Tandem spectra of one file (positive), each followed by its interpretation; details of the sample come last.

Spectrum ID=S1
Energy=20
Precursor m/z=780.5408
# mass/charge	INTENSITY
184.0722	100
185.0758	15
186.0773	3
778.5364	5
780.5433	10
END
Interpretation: Likely the lipid PC 36:6 (C44H76NO8P, [M+H]+). What was isolated is the M+2 isotope of that ion. Retention time: 3.6 min.

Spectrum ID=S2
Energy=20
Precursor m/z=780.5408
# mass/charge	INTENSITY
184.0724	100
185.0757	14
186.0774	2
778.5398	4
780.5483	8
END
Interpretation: Likely the lipid PC 36:6 (C44H76NO8P, [M+H]+). What was isolated is the M+2 isotope of that ion. Retention time: 3.6 min.

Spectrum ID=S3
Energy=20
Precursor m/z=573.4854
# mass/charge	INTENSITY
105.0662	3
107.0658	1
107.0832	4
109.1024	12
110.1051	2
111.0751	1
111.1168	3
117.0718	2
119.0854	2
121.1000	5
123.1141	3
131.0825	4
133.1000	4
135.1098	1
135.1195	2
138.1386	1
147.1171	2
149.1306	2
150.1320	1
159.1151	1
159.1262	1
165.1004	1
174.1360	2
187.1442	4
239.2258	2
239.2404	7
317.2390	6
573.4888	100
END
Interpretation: Tentative composition C37H65O4+. This scan alone may not settle the call. Retention time: 3.6 min.

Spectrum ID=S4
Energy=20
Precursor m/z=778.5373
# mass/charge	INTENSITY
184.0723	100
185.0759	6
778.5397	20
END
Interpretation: Likely formula C44H76NO8P ([M+H]+, ion C44H77NO8P+). Likely class: Glycerophospholipids. Retention time: 3.6 min.
Assigned peaks: 184.0723: C5H15NO4P+; 778.5397: precursor

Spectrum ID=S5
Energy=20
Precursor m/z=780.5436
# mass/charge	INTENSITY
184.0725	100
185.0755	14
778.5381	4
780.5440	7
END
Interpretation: Likely formula C44H78NO8P ([M+H]+, ion C44H79NO8P+). Likely class: Glycerophospholipids. This scan alone may not settle the call. Retention time: 3.6 min.
Assigned peaks: 184.0725: C5H15NO4P+

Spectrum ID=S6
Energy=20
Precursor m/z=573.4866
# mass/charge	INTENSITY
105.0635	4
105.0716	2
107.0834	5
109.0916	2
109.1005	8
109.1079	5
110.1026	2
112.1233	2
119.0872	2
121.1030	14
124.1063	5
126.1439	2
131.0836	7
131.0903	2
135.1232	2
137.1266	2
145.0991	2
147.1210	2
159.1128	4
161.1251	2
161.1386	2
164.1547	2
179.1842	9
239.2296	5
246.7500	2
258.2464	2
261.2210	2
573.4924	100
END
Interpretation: Tentative composition C37H65O4+. This scan alone may not settle the call. Retention time: 3.7 min.

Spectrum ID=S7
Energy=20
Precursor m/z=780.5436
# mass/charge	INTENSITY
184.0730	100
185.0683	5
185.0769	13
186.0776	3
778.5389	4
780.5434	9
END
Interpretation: Likely formula C44H78NO8P ([M+H]+, ion C44H79NO8P+). Likely class: Glycerophospholipids. This scan alone may not settle the call. Retention time: 3.7 min.
Assigned peaks: 184.0730: C5H15NO4P+

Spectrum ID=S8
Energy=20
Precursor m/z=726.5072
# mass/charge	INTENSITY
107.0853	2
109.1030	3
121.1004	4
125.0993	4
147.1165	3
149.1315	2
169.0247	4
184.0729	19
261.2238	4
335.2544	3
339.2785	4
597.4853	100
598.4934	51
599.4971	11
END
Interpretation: Ion formula C40H73NO8P+; adduct and structure open. Retention time: 3.7 min.

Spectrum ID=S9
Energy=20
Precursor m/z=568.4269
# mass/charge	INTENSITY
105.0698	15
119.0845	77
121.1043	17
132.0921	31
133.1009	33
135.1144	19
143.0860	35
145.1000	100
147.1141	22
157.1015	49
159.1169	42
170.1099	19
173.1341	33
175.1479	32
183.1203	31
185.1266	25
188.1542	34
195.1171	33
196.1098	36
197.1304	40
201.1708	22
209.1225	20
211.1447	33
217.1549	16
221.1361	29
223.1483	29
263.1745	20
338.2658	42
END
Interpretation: By mass alone: 143.0860 C11H11+. Retention time: 3.7 min.

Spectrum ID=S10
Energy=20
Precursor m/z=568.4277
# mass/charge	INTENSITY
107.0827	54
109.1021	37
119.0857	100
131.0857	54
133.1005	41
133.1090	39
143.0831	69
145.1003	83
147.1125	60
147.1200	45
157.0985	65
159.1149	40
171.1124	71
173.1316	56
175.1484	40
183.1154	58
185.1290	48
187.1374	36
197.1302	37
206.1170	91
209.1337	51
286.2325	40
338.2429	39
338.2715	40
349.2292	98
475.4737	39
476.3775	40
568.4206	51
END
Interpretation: By mass alone: 109.1021 C8H13+. Retention time: 3.7 min.

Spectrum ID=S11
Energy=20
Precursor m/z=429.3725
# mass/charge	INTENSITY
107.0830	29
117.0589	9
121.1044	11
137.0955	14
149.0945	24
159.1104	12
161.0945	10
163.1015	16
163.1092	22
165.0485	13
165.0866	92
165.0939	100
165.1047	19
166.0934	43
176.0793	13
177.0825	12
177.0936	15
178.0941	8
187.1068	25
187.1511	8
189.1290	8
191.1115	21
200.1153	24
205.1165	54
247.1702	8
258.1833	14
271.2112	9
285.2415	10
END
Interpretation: Tentative composition C29H49O2+. Much of the strong signal is not assigned to this ion. Retention time: 3.7 min.

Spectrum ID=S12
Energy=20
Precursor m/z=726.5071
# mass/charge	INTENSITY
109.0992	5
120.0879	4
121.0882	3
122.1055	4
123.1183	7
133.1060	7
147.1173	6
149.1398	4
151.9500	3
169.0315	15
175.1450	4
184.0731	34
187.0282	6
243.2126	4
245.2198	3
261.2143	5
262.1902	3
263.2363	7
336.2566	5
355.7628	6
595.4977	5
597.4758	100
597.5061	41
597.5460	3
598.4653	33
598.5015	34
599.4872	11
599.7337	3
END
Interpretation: Ion formula C40H73NO8P+; adduct and structure open. This scan alone may not settle the call. Retention time: 3.7 min.

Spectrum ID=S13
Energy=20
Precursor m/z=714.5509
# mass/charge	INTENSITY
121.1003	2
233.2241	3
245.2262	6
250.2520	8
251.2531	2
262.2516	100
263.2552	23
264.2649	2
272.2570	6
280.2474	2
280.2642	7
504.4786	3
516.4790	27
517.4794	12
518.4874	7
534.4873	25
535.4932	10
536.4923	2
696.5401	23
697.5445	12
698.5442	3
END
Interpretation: Tentatively the lipid HexCer 34:2;O3 (C40H75NO9, [M+H]+). Retention time: 3.8 min.
Assigned peaks: 245.2262: C18H29+; 250.2520: C17H32N+; 262.2516: C18H32N+; 272.2570: C16H34NO2+; 280.2642: C18H34NO+; 516.4790: C34H62NO2+ (loss of C6H14O7); 534.4873: C34H64NO3+ (loss of C6H12O6); 696.5401: C40H74NO8+ (loss of H2O)

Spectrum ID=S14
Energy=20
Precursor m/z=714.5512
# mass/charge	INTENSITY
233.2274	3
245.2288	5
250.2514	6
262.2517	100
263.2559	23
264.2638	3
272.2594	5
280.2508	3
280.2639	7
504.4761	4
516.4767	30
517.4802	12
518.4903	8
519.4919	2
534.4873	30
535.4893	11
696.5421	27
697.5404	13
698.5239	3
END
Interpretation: Tentatively the lipid HexCer 34:2;O3 (C40H75NO9, [M+H]+). Retention time: 3.8 min.
Assigned peaks: 245.2288: C18H29+; 250.2514: C17H32N+; 262.2517: C18H32N+; 272.2594: C16H34NO2+; 280.2639: C18H34NO+; 504.4761: C33H62NO2+; 516.4767: C34H62NO2+ (loss of C6H14O7); 518.4903: C34H64NO2+ (loss of C6H12O7); 534.4873: C34H64NO3+ (loss of C6H12O6); 696.5421: C40H74NO8+ (loss of H2O)

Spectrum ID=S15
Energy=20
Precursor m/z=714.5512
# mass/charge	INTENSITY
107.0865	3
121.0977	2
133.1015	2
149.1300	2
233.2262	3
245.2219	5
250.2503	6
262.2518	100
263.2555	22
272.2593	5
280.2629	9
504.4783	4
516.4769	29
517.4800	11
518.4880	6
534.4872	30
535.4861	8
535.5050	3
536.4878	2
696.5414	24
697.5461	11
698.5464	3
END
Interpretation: Tentatively the lipid HexCer 34:2;O3 (C40H75NO9, [M+H]+). Retention time: 3.8 min.
Assigned peaks: 250.2503: C17H32N+; 262.2518: C18H32N+; 272.2593: C16H34NO2+; 280.2629: C18H34NO+; 516.4769: C34H62NO2+ (loss of C6H14O7); 518.4880: C34H64NO2+ (loss of C6H12O7); 534.4872: C34H64NO3+ (loss of C6H12O6); 535.4861: C38H63O+ (loss of C2H13NO8); 696.5414: C40H74NO8+ (loss of H2O)

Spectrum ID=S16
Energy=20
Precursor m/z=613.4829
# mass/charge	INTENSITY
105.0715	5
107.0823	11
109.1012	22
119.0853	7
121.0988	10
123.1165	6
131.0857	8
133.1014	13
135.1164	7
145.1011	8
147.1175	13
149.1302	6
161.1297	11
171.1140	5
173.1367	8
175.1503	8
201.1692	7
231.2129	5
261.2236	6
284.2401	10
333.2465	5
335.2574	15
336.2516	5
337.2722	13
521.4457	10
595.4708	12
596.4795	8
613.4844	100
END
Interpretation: Tentative composition C39H65O5+. Retention time: 3.8 min.

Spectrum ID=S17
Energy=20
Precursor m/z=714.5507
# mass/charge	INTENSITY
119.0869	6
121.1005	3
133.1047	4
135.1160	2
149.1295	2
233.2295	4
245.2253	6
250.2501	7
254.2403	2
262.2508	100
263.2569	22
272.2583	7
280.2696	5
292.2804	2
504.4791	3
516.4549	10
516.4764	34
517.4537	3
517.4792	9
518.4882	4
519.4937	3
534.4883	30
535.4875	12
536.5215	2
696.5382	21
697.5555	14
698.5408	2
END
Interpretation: Tentatively the lipid HexCer 34:2;O3 (C40H75NO9, [M+H]+). Retention time: 3.8 min.
Assigned peaks: 119.0869: C9H11+; 245.2253: C18H29+; 250.2501: C17H32N+; 262.2508: C18H32N+; 272.2583: C16H34NO2+; 516.4764: C34H62NO2+ (loss of C6H14O7); 518.4882: C34H64NO2+ (loss of C6H12O7); 534.4883: C34H64NO3+ (loss of C6H12O6); 535.4875: C38H63O+ (loss of C2H13NO8); 696.5382: C40H74NO8+ (loss of H2O)

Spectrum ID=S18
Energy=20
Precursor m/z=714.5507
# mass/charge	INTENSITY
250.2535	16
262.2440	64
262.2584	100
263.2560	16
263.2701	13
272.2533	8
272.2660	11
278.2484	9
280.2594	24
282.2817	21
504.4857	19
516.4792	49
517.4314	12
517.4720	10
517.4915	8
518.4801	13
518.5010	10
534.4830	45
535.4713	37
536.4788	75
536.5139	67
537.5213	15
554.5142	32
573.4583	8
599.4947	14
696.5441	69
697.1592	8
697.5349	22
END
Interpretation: Tentative composition C40H76NO9+. Likely class: Sphingolipids. Retention time: 3.9 min.
Assigned peaks: 250.2535: C17H32N+; 278.2484: C18H32NO+; 282.2817: C18H36NO+; 516.4792: C34H62NO2+ (loss of C6H14O7); 517.4720: C38H61+ (loss of C2H15NO9); 518.4801: C30H64NO5+ (loss of C10H12O4); 534.4830: C34H64NO3+ (loss of C6H12O6); 535.4713: C34H63O4+ (loss of C6H13NO5); 536.4788: C37H62NO+ (loss of C3H14O8); 536.5139: C38H66N+ (loss of C2H10O9); 537.5213: C35H69O3+ (loss of C5H7NO6); 554.5142: C34H68NO4+ (loss of C6H8O5); 599.4947: C35H67O7+ (loss of C5H9NO2); 696.5441: C40H74NO8+ (loss of H2O)

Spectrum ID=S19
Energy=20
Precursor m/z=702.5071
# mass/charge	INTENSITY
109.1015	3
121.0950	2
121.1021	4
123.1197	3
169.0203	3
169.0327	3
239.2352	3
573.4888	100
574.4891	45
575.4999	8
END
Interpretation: Likely CCC=CCC=CCC=CCCCCCCCC(=O)OC(COC(=O)CCCCCCCCCCCCCCC)COP(=O)(O)OC or a close isomer (C38H69O8P, [M+NH4]+). Likely class: Glycerophospholipids. Retention time: 3.9 min.
Possible structures for C38H69O8P [M+NH4]+ (probability): CCC=CCC=CCC=CCCCCCCCC(=O)OC(COC(=O)CCCCCCCCCCCCCCC)COP(=O)(O)OC, p=0.78; CCC=CCC=CCC=CCCCCCCCC(=O)OCC(COP(=O)(O)OC)OC(=O)CCCCCCCCCCCCCCC (in silico), p=0.03; other, p=0.19
Assigned peaks: 121.1021: C9H13+; 573.4888: C37H65O4+ (loss of CH8NO4P)

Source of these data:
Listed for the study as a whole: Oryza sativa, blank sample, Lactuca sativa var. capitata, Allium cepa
Acquired on: Waters Xevo G2 Q-Tof
Sample metadata: organism: Cucurbita pepo var. melopepo; tissue: pericarp
Project: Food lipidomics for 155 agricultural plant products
